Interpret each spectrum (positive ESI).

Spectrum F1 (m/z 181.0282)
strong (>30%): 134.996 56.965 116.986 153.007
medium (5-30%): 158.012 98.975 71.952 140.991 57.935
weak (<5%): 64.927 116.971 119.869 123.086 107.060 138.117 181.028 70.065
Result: Probably not a sample metabolite as such: calcium adduct ion, CaC6H9N2O2+. Confidence 0.56. RT = 87 s

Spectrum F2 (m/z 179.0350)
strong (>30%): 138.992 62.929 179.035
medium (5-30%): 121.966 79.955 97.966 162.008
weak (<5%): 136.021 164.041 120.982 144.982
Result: Reads as inorganic or metal-containing ion. Confidence 0.80. RT = 72 s

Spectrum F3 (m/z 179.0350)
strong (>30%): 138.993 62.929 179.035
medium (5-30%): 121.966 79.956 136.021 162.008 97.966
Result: Reads as inorganic or metal-containing ion. Confidence 0.80. RT = 94 s

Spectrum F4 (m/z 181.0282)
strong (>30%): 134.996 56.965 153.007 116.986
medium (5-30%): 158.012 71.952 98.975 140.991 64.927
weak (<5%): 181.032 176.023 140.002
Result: Probably not a sample metabolite as such: calcium adduct ion, CaC6H9N2O2+. Confidence 0.56. RT = 27 s

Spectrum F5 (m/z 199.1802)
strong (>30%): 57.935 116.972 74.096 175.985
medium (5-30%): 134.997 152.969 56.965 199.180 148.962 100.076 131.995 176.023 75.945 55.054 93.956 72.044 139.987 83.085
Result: Best ion formula, uncertain: C11H23N2O+. The call may need more than this one scan. Some main peaks are unassigned, so the spectrum may be mixed. RT = 78 s

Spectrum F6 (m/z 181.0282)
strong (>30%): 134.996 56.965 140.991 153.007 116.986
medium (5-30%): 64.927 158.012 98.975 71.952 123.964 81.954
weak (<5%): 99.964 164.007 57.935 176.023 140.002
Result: Probably not a sample metabolite as such: calcium adduct ion, CaC6H9N2O2+. Confidence 0.56. RT = 78 s

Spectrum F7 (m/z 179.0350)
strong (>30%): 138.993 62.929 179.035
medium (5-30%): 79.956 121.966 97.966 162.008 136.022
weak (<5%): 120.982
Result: Reads as inorganic or metal-containing ion. Confidence 0.80. RT = 63 s

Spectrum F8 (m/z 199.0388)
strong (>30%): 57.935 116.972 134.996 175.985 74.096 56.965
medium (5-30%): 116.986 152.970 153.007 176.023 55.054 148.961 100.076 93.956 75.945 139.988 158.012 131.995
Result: Reads as inorganic or metal-containing ion. Confidence 0.80. RT = 66 s

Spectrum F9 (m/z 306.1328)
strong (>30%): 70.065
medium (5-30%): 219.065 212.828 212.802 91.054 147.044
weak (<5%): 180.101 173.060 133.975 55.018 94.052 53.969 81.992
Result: Formula candidates: C16H20NO5+ (64% of fragment height). Assuming C16H20NO5+: assigned ions: 219.065 C12H11O4+, 147.044 C9H7O2+, 91.054 C7H7+, 70.065 C4H8N+. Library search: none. RT = 66 s

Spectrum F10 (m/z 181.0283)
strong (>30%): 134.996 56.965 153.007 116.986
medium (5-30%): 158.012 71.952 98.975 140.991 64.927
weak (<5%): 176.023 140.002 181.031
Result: Probably not a sample metabolite as such: calcium adduct ion, CaC6H9N2O2+. Confidence 0.56. RT = 44 s

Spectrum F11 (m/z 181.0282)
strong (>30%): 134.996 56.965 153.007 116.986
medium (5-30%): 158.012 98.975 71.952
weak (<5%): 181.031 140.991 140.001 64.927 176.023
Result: Probably not a sample metabolite as such: calcium adduct ion, CaC6H9N2O2+. Confidence 0.56. RT = 1 s

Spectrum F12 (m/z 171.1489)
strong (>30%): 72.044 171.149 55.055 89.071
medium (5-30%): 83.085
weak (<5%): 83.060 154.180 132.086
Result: Likely 3-Cyclohexyl-1,1-dimethylurea, CN(C)C(=O)NC1CCCCC1 (C9H18N2O, [M+H]+). Confidence 0.71. RT = 19 s.
Candidates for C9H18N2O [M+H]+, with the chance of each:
0.71 3-Cyclohexyl-1,1-dimethylurea, CN(C)C(=O)NC1CCCCC1
0.29 other
Peak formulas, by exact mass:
55.055: C4H7+
72.044: C3H6NO+ (C6H13N lost)
83.085: C6H11+ (C3H8N2O lost)
89.071: C3H9N2O+ (C6H10 lost)
171.149: precursor

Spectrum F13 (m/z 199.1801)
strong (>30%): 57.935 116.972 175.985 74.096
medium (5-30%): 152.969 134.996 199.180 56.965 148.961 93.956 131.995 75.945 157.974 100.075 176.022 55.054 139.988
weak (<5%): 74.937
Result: Best ion formula, uncertain: C11H23N2O+. The call may need more than this one scan. Some main peaks are unassigned, so the spectrum may be mixed. RT = 96 s

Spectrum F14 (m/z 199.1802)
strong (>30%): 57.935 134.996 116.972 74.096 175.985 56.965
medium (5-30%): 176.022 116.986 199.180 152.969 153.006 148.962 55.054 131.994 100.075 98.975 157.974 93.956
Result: Best ion formula, uncertain: C11H23N2O+. The call may need more than this one scan. Some main peaks are unassigned, so the spectrum may be mixed. RT = 69 s

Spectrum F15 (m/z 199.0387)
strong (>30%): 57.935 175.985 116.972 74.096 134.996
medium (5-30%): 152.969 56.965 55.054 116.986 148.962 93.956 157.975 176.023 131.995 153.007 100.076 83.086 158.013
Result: Reads as inorganic or metal-containing ion. Confidence 0.80. RT = 75 s

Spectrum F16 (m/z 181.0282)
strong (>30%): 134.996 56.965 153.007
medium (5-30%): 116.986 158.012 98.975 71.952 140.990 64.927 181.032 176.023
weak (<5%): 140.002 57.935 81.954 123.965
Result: Probably not a sample metabolite as such: calcium adduct ion, CaC6H9N2O2+. Confidence 0.56. RT = 61 s

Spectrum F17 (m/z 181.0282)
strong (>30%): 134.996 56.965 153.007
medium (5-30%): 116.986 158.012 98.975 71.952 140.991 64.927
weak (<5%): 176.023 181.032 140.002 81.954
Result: Probably not a sample metabolite as such: calcium adduct ion, CaC6H9N2O2+. Confidence 0.56. RT = 18 s

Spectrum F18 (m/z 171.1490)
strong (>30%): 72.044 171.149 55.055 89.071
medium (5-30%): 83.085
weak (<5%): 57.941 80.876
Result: C9H19N2O+; most likely C9H18N2O as [M+H]+. No structure assigned. Confidence 0.88. RT = 1 s.
Candidates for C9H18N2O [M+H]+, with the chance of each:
0.14 3-Cyclohexyl-1,1-dimethylurea, CN(C)C(=O)NC1CCCCC1
0.86 other
Peak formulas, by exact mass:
55.055: C4H7+
72.044: C3H6NO+ (C6H13N lost)
83.085: C6H11+ (C3H8N2O lost)
89.071: C3H9N2O+ (C6H10 lost)
171.149: precursor

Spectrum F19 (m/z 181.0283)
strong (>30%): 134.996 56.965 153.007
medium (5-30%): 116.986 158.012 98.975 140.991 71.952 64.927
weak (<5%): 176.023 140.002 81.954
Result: Probably not a sample metabolite as such: calcium adduct ion, CaC6H9N2O2+. Confidence 0.56. RT = 9 s

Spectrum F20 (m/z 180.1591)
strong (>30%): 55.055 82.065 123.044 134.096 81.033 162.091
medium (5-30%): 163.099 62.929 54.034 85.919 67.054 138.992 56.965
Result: No formula scored well. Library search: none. RT = 78 s

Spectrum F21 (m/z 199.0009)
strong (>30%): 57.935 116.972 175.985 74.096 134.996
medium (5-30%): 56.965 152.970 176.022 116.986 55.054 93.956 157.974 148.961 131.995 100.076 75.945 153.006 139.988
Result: Reads as inorganic or metal-containing ion. Confidence 0.80. RT = 73 s

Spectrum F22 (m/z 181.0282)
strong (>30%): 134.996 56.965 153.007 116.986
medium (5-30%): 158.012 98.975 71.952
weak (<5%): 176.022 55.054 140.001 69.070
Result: Probably not a sample metabolite as such: calcium adduct ion, CaC6H9N2O2+. Confidence 0.56. RT = 53 s

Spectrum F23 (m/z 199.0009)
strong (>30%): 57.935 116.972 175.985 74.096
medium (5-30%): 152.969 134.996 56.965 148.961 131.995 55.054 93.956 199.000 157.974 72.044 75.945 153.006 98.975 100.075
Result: Reads as inorganic or metal-containing ion. Confidence 0.80. RT = 82 s

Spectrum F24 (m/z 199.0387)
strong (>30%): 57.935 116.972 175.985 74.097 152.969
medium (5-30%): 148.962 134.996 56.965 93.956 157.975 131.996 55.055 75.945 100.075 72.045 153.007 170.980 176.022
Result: Reads as inorganic or metal-containing ion. Confidence 0.80. RT = 94 s

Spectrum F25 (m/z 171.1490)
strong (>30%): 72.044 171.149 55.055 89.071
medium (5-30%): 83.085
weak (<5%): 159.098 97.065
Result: Likely 3-Cyclohexyl-1,1-dimethylurea, CN(C)C(=O)NC1CCCCC1 (C9H18N2O, [M+H]+). Confidence 0.71. RT = 27 s.
Candidates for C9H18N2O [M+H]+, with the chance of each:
0.71 3-Cyclohexyl-1,1-dimethylurea, CN(C)C(=O)NC1CCCCC1
0.29 other
Peak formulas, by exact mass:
55.055: C4H7+
72.044: C3H6NO+ (C6H13N lost)
83.085: C6H11+ (C3H8N2O lost)
89.071: C3H9N2O+ (C6H10 lost)
171.149: precursor

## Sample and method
Instrument: Q Exactive
Method: positive mode, MS2
Run type: pooled QC
Dataset: "BeerOmics" Cold Spring Harbor metabolomics course
Keywords: beeromics, beer
